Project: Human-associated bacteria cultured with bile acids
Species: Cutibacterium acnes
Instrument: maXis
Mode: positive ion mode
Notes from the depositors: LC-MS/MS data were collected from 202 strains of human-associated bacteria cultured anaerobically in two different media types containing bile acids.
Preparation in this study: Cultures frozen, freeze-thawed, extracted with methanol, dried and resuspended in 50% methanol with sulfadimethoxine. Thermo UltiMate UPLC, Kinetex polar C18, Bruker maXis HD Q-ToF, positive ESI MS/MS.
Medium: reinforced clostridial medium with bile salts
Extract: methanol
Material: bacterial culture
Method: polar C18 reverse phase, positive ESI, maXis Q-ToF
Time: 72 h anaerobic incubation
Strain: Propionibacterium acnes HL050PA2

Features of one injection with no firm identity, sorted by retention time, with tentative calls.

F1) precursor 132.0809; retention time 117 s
strong (>30%): 117.0566 [C8H7N+•] 130.0657 132.0803 [C9H10N+ precursor]
medium (5-30%): 77.0379 [C6H5+ (loss of C3H5N)] 89.0373 93.0576 [C6H7N+•] 103.0528 105.0426 115.0543 [C9H7+ (loss of NH3)] 116.0579 118.0623
weak (<5%): 80.9928 92.0472 104.0541 105.0673 129.0390
Result: The ion is C9H10N+. A better scan would help confirm this. (p = 0.97)

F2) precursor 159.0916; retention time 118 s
strong (>30%): 115.0539 [C9H7+ (loss of CH4N2)] 117.0559 130.0651 [C9H8N+ (loss of CH3N)] 132.0814 [C9H10N+ (loss of HCN)] 142.0645 [C10H8N+ (loss of NH3)] 159.0917 [C10H11N2+ precursor]
medium (5-30%): 90.9469 91.0513 116.0524 118.0612 131.0660 133.0820 143.0685
weak (<5%): 77.0378 [C6H5+ (loss of C4H6N2)] 104.0492 [C7H6N+ (loss of C3H5N)] 136.9457
Result: C10H11N2+; most likely C10H10N2 as [M+H]+. No structure assigned. Likely class: Indoles and derivatives. (p = 0.93).
Chance of each structure for C10H10N2 [M+H]+: 0.39 1,2,3,4-tetrahydropyrrolo[2,3-b]indole, c1ccc2c3c([nH]c2c1)NCC3; 0.10 3-(aziridin-2-yl)-1H-indole, c1ccc2c(C3CN3)c[nH]c2c1; 0.06 2-(1H-indol-3-yl)ethanimine, N=CCc1c[nH]c2ccccc12; 0.45 not listed

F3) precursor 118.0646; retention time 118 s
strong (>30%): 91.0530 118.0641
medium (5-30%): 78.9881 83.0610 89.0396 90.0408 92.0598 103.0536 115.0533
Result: The ion is C8H8N+. A better scan would help confirm this.

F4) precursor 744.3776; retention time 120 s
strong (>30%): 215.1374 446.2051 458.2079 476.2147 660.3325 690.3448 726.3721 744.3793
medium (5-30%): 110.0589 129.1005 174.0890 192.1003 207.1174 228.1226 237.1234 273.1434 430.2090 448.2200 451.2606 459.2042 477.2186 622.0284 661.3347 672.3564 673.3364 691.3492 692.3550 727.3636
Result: Precursor loses 3 H2O to 690.3448.

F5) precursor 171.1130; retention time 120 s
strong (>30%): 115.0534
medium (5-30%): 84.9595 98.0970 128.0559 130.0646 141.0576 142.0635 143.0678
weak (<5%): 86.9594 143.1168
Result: The ion is C8H15N2O2+. A better scan would help confirm this. Some main peaks are unassigned, so the spectrum may be mixed.

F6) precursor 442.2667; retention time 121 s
strong (>30%): 230.1139 [C9H16N3O4+]
medium (5-30%): 84.0834 86.0954 101.0714 [C4H9N2O+] 108.0438 [C6H6NO+] 120.0797 130.0508 [C5H8NO3+] 130.1063 133.0587 151.0883 155.0804 156.0698 169.1370 170.0768 [C3H12N3O5+] 180.1100 181.0622 185.1634 188.0714 [C11H10NO2+] 213.0901 [C14H13O2+] 214.0894 218.1485 245.1196 266.0121 268.1778 [C12H22N5O2+] 289.0945 294.1562 [C13H20N5O3+] 304.1444 380.1850
Result: Tentative composition C20H36N5O6+. (p = 0.53)

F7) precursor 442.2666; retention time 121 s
strong (>30%): 230.1141 [C9H16N3O4+]
medium (5-30%): 86.0952 129.0628 129.1011 139.0877 155.0833 159.0761 [C6H11N2O3+] 169.1347 184.0654 185.1656 [C10H21N2O+] 187.1049 188.0669 [C6H10N3O4+] 196.1195 [C8H14N5O+] 198.1047 200.0729 213.0845 [C7H11N5O3+•] 223.1130 [C16H15O+] 224.1273 [C12H18NO3+] 231.1201 232.1155 245.1158 248.0898 263.1074 264.1207 277.9327 279.0699 300.0940 [C10H14N5O6+] 329.6555
Result: C20H36N5O6+; most likely C20H35N5O6 as [M+H]+. No structure assigned. A better scan would help confirm this. (p = 0.92).
Chance of each structure for C20H35N5O6 [M+H]+: 0.08 CC(C)CC(N)C(=O)NC(C(=O)N1CCCC1C(=O)NC(CC(N)=O)C(=O)O)C(C)C (in silico); 0.05 CCC(C)C(N)C(=O)NC(C(=O)N1CCCC1C(=O)NC(CC(N)=O)C(=O)O)C(C)C (in silico); 0.87 not listed

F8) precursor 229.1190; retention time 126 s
strong (>30%): 84.0434 [C4H6NO+] 86.0954 116.0707 [C5H10NO2+]
medium (5-30%): 84.9587 87.0983 97.9642 110.0664 117.0747 118.9439 128.9502 130.0523 135.9464 138.0917 [C8H12NO+ (loss of C2H5NO3)] 141.1014 [C7H13N2O+ (loss of C3H4O3)] 181.0957 183.1122 [C9H15N2O2+ (loss of CH2O2)]
weak (<5%): 128.0614 129.0699 130.0975 147.0440 [C9H7O2+ (loss of CH10N2O2)] 169.0942 172.0892 176.0156 181.9513
Result: The ion is C10H17N2O4+. Likely class: Carboxylic acids and derivatives. A better scan would help confirm this. (p = 0.96)

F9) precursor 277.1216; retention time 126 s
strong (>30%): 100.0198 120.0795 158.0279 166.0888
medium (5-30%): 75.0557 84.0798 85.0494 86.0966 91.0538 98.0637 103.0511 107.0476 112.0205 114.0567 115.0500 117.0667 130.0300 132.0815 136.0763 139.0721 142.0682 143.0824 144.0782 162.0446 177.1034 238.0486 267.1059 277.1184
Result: Low-mass fragments fit 132.0815 C9H10N+, 115.0500 C4H7N2O2+, 91.0538 C7H7+, 86.0966 C5H12N+, 84.0798 C5H10N+, 75.0557 C2H7N2O+. Possible markers: 86.0966 (leucine or isoleucine immonium), 84.0798 (lysine or pipecolate immonium).

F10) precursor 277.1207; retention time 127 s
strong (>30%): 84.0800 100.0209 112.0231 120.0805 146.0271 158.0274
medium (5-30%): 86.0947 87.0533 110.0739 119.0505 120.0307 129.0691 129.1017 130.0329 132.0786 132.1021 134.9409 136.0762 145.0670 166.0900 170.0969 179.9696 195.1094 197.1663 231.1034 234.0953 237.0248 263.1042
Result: Low-mass fragments fit 170.0969 C12H12N+, 136.0762 C8H10NO+, 132.1021 C6H14NO2+, 129.0691 C10H9+, 120.0805 C8H10N+, 84.0800 C5H10N+. Possible markers: 136.0762 (tyrosine immonium), 120.0805 (phenylalanine immonium), 84.0800 (lysine or pipecolate immonium).

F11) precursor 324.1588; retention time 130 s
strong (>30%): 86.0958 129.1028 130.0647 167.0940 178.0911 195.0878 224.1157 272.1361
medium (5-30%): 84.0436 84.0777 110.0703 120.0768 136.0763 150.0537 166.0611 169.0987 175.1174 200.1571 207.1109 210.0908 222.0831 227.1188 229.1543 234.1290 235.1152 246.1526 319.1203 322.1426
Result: Tentative composition C20H22NO3+. A better scan would help confirm this. Some main peaks are unassigned, so the spectrum may be mixed.

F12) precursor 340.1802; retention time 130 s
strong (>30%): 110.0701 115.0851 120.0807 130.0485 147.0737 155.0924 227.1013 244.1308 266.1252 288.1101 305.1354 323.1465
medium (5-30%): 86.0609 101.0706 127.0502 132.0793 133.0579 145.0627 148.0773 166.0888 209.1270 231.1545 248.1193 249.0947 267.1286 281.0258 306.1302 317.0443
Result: Low-mass fragments fit 155.0924 C6H11N4O+, 127.0502 C5H7N2O2+, 120.0807 C8H10N+, 101.0706 C4H9N2O+, 86.0609 C4H8NO+. Possible markers: 120.0807 (phenylalanine immonium).

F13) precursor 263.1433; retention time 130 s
strong (>30%): 84.0438 [C4H6NO+] 84.0807 [C5H10N+] 86.0966 [C5H12N+] 244.1650
medium (5-30%): 87.0997 98.0595 [C5H8NO+] 98.9777 103.0539 [C8H7+] 104.0524 [C4H10NS+] 107.0578 110.0707 111.0531 115.0879 120.0781 122.0582 125.0744 128.0718 129.1010 130.0839 147.1107 156.0799 157.1345 167.0804 178.0955 195.0762 200.0490 200.1494 242.1470
Result: C11H23N2O3S+; most likely C11H22N2O3S as [M+H]+. No structure assigned. Likely class: Carboxylic acids and derivatives. A better scan would help confirm this. (p = 0.78)

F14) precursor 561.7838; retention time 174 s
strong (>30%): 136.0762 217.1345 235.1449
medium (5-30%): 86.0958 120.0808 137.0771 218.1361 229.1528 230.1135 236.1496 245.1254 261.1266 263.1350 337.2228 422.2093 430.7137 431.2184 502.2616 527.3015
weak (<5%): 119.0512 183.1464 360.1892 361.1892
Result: Low-mass fragments fit 136.0762 C8H10NO+, 120.0808 C8H10N+, 86.0958 C5H12N+. Possible markers: 136.0762 (tyrosine immonium).

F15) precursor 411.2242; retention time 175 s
strong (>30%): 84.0434 155.0807 [C7H11N2O2+] 169.1337 [C9H17N2O+] 195.0756 [C9H11N2O3+] 197.1262 215.1395 [C10H19N2O3+]
medium (5-30%): 86.0951 102.0541 [C4H8NO2+] 110.0701 116.0708 [C5H10NO2+] 127.0863 [C6H11N2O+] 130.0497 [C5H8NO3+] 167.0808 [C8H11N2O2+] 169.0687 213.0862 [C9H13N2O4+] 216.1281 241.0815 [C10H13N2O5+] 263.1387 [C14H19N2O3+] 272.1627 273.1648 292.1283 [C14H18N3O4+] 310.2132 [C16H28N3O3+] 338.1357 [C15H20N3O6+ (loss of C4H11N)] 339.2410 [C17H31N4O3+ (loss of C2O3)] 367.2376 368.2403 381.6814 409.2112
Result: Tentative composition C19H31N4O6+. A better scan would help confirm this. (p = 0.77)

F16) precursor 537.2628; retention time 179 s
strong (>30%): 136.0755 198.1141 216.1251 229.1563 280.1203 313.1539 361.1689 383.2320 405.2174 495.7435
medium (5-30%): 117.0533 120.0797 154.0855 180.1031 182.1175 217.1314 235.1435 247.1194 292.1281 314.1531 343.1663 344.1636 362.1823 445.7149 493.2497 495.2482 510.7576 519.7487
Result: Unassigned.

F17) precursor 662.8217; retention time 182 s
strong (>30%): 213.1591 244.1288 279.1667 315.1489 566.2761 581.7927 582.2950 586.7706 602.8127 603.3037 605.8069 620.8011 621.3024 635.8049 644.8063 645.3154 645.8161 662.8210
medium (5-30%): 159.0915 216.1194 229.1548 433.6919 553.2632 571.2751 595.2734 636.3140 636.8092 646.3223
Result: Low-mass fragments fit 159.0915 C10H11N2+. Possible markers: 159.0915 (tryptophan immonium).

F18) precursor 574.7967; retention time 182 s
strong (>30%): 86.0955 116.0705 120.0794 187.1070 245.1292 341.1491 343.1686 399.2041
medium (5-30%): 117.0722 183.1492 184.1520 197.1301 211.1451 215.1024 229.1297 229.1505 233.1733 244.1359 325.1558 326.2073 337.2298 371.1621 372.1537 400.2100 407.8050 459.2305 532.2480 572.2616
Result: Low-mass fragments fit 116.0705 C5H10NO2+, 86.0955 C5H12N+. Possible markers: 86.0955 (leucine or isoleucine immonium).

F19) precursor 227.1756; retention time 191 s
strong (>30%): 86.0961 [C5H12N+] 114.0910 [C6H12NO+] 154.1592 [C10H20N+ (loss of C2H3NO2)]
medium (5-30%): 84.9573 98.0953 112.1127 [C7H14N+] 155.1624 182.1521 199.1778 227.1751 [C12H23N2O2+ precursor]
weak (<5%): 86.0609 [C4H8NO+] 163.9558
Result: The ion is C12H23N2O2+. Likely class: Carboxylic acids and derivatives. A better scan would help confirm this. (p = 0.95).
Chance of each structure: 0.06 Cyclo(L-leucyl-leucyl), CC(C)CC1NC(=O)C(CC(C)C)NC1=O as [M+H]+; 0.04 Leucylleucine, CC(C)CC(N)C(=O)NC(CC(C)C)C(=O)O as [M+H-H2O]+; 0.03 Cyclo-(Leu-Ile), CCC(C)C1N=C(O)C(CC(C)C)N=C1O as [M+H]+; 0.87 not listed
